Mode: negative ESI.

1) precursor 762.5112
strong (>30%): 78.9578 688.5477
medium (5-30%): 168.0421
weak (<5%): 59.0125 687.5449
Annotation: Best ion formula, uncertain: C43H73NO8P-. The spectrum may be mixed. Retention 5.1 min. Collision energy 40.

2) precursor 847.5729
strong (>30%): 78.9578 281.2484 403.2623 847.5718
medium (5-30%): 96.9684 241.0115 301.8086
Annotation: The ion is C45H84O12P-. Likely class: Glycerophospholipids. Confidence 0.97. Retention 5.1 min. Collision energy 40.
Assigned peaks: 241.0115: C6H10O8P- | 281.2484: C18H33O2- | 403.2623: C21H40O5P- | 847.5718: C45H84O12P- (precursor)

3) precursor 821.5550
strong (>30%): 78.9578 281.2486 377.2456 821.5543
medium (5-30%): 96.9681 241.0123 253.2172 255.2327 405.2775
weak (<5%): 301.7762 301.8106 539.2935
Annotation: The ion is C43H82O12P-. Likely class: Glycerophospholipids. Confidence 0.92. Retention 5.1 min. Collision energy 40.
Assigned peaks: 241.0123: C6H10O8P- | 253.2172: C16H29O2- | 255.2327: C16H31O2- | 281.2486: C18H33O2- | 377.2456: C19H38O5P- | 405.2775: C21H42O5P- | 821.5543: C43H82O12P- (precursor)

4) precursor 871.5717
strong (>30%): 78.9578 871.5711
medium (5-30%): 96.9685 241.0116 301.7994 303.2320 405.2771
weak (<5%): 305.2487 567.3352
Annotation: The ion is C47H84O12P-. Retention 5.1 min. Collision energy 40.

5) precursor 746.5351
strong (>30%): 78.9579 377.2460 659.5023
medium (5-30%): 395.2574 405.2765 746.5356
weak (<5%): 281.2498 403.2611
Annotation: The ion is C40H77NO9P-. Likely class: Glycerophospholipids. Confidence 0.99. Retention 5.1 min. Collision energy 40.
Assigned peaks: 377.2460: C19H38O5P- | 395.2574: C19H40O6P- | 403.2611: C21H40O5P- | 405.2765: C21H42O5P- | 659.5023: C37H72O7P- (loss of C3H5NO2) | 746.5356: C40H77NO9P- (precursor)

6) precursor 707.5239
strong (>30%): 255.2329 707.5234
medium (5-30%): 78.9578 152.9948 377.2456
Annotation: Best ion formula, uncertain: C38H76O9P-. Retention 5.1 min. Collision energy 40.
Assigned peaks: 152.9948: C3H6O5P- | 255.2329: C16H31O2- | 377.2456: C19H38O5P- | 707.5234: C38H76O9P- (precursor)

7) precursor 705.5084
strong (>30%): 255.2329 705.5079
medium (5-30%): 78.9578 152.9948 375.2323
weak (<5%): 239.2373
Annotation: Best ion formula, uncertain: C38H74O9P-. Retention 5.1 min. Collision energy 40.
Assigned peaks: 152.9948: C3H6O5P- | 239.2373: C16H31O- | 255.2329: C16H31O2- | 375.2323: C26H31O2- | 705.5079: C38H74O9P- (precursor)

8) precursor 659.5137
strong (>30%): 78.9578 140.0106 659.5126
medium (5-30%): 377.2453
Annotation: The ion is C36H72N2O6P-. Retention 5.1 min. Collision energy 40.

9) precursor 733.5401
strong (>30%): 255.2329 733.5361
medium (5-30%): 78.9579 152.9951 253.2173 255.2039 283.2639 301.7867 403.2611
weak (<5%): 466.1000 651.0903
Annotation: Best ion formula, uncertain: C40H78O9P-. Retention 5.2 min. Collision energy 40.
Assigned peaks: 152.9951: C3H6O5P- | 253.2173: C16H29O2- | 255.2329: C16H31O2- | 283.2639: C18H35O2- | 403.2611: C21H40O5P- | 733.5361: C40H78O9P- (precursor)

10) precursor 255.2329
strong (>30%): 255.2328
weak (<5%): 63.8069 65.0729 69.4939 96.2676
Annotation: Best ion formula, uncertain: C16H31O2-. This scan alone may not settle the call. Retention 5.2 min. Collision energy 40.

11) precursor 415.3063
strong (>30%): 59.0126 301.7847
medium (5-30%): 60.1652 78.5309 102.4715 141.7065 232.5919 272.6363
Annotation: Best ion formula, uncertain: C23H43O6-. This scan alone may not settle the call. Some main peaks are unassigned, so the spectrum may be mixed. Retention 5.2 min. Collision energy 40.

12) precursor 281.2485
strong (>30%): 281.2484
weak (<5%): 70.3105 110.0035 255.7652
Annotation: The ion is C18H33O2-. This scan alone may not settle the call. Retention 5.3 min. Collision energy 40.

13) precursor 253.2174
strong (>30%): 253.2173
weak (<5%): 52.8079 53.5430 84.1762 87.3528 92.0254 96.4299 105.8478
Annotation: Best ion formula, uncertain: C16H29O2-. This scan alone may not settle the call. Retention 5.3 min. Collision energy 40.

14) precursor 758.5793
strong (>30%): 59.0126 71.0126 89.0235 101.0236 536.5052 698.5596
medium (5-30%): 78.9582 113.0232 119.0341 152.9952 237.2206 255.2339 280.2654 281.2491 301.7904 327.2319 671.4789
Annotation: The ion is C42H80NO10-. Retention 5.3 min. Collision energy 40.

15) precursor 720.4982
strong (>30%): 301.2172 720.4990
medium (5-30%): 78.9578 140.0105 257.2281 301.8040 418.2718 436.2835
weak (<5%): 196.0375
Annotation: Tentatively the lipid PE O-36:6 (C41H72NO7P, [M-H]-). Confidence 0.51. Retention 5.3 min. Collision energy 40.
Assigned peaks: 196.0375: C5H11NO5P- | 301.2172: C20H29O2- | 418.2718: C21H41NO5P- | 436.2835: C21H43NO6P- | 720.4990: C41H71NO7P- (precursor)

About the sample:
Species: Homo sapiens; Rickettsia parkeri
Instrument: Thermo Q Exactive HF hybrid Orbitrap
Study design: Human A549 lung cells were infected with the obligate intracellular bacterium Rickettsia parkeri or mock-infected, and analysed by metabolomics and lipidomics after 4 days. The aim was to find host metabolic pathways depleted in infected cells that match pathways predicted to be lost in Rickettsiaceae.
Sample: strain: A549; treatment: Rickettsia parkeri infection; time: 4 days; material: A549 cells
Title: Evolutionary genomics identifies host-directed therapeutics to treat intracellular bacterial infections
